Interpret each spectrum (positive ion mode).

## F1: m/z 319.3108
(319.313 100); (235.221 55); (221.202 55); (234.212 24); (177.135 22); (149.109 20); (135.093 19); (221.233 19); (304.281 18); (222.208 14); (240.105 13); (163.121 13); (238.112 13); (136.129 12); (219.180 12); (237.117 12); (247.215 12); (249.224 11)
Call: Best ion formula, uncertain: C21H39N2+. Some main peaks are unassigned, so the spectrum may be mixed. It comes off at 9.2 min.

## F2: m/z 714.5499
(262.252 100) C18H32N+; (534.479 37); (263.254 26); (280.269 24); (535.493 17); (696.540 16) C40H74NO8+ loss of H2O; (518.491 15) C34H64NO2+; (297.129 14); (697.554 14); (233.226 13) C17H29+; (504.482 12); (272.941 10); (245.229 10); (366.860 10); (194.995 10); (371.173 9); (156.090 9); (274.263 9)
Call: Likely the lipid HexCer 34:2;O3 (C40H75NO9, [M+H]+). It comes off at 9.4 min.

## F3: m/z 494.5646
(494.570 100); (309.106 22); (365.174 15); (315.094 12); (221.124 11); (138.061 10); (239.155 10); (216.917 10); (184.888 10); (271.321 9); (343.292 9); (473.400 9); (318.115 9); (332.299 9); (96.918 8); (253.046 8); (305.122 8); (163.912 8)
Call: Best ion formula, uncertain: C34H72N+. A better scan would help confirm this. It comes off at 9.6 min.

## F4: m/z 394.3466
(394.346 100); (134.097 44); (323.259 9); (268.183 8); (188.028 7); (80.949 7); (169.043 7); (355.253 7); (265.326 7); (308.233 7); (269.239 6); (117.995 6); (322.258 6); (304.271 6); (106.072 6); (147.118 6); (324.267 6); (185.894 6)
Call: Best ion formula, uncertain: C28H44N+. It comes off at 9.8 min.

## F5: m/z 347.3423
(347.340 100) C23H43N2+ (precursor); (249.233 65) C16H29N2+ loss of C7H14; (235.217 37) C15H27N2+; (135.091 21) C8H11N2+; (250.237 18); (236.220 14); (263.249 14) C17H31N2+ loss of C6H12; (332.318 14); (275.249 13) C18H31N2+ loss of C5H12; (262.241 11); (247.219 9) C16H27N2+; (184.889 9); (109.067 8); (251.241 8); (221.195 8); (136.101 7); (135.107 6); (148.098 6)
Call: Best ion formula, uncertain: C23H43N2+. It comes off at 10.0 min.

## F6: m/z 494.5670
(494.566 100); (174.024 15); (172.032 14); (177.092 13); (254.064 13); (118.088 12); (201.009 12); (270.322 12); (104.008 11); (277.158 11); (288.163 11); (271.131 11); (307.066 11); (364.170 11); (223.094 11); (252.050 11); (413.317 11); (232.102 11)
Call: Best ion formula, uncertain: C34H72N+. A better scan would help confirm this. Some main peaks are unassigned, so the spectrum may be mixed. It comes off at 10.3 min.

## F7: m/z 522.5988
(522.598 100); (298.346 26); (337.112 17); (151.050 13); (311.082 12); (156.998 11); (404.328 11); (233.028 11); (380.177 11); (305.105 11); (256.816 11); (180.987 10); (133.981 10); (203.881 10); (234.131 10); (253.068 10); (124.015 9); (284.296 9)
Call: Best ion formula, uncertain: C36H76N+. It comes off at 10.4 min.

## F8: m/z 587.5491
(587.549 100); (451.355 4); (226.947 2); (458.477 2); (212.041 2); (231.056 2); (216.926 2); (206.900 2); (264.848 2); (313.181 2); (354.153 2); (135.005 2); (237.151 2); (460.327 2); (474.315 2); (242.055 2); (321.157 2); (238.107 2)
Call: Best ion formula, uncertain: C36H72N2NaO2+. This ion alone may not settle the call. It comes off at 10.5 min.

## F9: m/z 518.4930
(262.252 100) C18H32N+; (263.255 21); (251.255 12); (281.271 9); (95.085 9) C7H11+; (280.267 8); (119.089 8); (94.063 8); (239.141 8); (121.103 7); (135.118 7) C10H15+; (283.106 7); (169.033 7); (217.186 7); (265.271 7); (451.113 7); (81.069 7) C6H9+; (82.066 7) C5H8N+
Call: Likely the lipid Cer 34:2;O2 (C34H65NO3, [M+H-H2O]+). It comes off at 10.6 min.

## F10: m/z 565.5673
(282.281 100) C18H36NO+; (310.312 98) C20H40NO+; (327.339 30) C20H43N2O+; (283.284 26); (311.312 25); (299.302 20); (309.331 14); (104.030 12); (281.301 11); (262.801 9); (451.360 9); (284.284 8); (190.015 7); (217.046 7); (328.342 7); (226.943 7); (565.576 7); (294.906 6)
Call: Best ion formula, uncertain: C36H73N2O2+. It comes off at 10.6 min.
Chance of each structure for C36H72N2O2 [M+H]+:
- N-[2-(hexadecanoylamino)ethyl]octadecanamide, CCCCCCCCCCCCCCCCCC(=O)NCCNC(=O)CCCCCCCCCCCCCCC (18%)
- N-[4-(hexadecanoylamino)butyl]hexadecanamide, CCCCCCCCCCCCCCCC(=O)NCCCCNC(=O)CCCCCCCCCCCCCCC (14%)
- other (68%)

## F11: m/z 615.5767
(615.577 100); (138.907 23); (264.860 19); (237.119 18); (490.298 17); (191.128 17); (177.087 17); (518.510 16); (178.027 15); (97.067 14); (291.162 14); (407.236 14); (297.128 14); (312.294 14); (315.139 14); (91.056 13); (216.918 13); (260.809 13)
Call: Best ion formula, uncertain: C38H76N2NaO2+. This ion alone may not settle the call. Some main peaks are unassigned, so the spectrum may be mixed. It comes off at 10.7 min.

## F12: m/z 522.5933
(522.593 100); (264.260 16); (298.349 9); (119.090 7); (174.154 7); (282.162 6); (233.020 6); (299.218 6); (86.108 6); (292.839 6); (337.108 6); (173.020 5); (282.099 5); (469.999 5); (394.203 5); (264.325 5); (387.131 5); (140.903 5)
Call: Best ion formula, uncertain: C36H76N+. A better scan would help confirm this. It comes off at 11.1 min.

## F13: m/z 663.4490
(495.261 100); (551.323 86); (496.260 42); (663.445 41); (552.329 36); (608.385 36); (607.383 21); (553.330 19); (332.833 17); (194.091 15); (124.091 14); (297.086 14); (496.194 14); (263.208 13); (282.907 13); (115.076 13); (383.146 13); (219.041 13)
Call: Ion formula C42H64O4P+; adduct and structure open. A better scan would help confirm this. Some main peaks are unassigned, so the spectrum may be mixed. It comes off at 11.1 min.

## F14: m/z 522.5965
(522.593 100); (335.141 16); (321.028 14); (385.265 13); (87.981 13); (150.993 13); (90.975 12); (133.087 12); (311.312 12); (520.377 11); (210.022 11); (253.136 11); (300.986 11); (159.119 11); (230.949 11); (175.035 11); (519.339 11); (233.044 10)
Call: Best ion formula, uncertain: C36H76N+. Some main peaks are unassigned, so the spectrum may be mixed. It comes off at 11.7 min.

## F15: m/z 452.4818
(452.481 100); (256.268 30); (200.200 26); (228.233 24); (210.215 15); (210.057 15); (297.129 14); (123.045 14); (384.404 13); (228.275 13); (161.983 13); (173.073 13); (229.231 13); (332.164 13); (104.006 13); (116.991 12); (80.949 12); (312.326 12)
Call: Best ion formula, uncertain: C30H62NO+. A better scan would help confirm this. Some main peaks are unassigned, so the spectrum may be mixed. It comes off at 11.9 min.

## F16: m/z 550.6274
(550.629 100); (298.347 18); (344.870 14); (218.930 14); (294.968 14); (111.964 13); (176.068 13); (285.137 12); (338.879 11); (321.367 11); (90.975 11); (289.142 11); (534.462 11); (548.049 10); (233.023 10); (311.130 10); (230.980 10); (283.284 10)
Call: Best ion formula, uncertain: C38H80N+. Some main peaks are unassigned, so the spectrum may be mixed. It comes off at 12.2 min.

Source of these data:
Species: Porites
Acquired on: maXis
Study design: Coral (Porites) samples were collected to allow 3D visualization of the coral metabolome.
Sample: material: coral tissue
Dataset: 3D Coral Metabolomics
Tags: coral
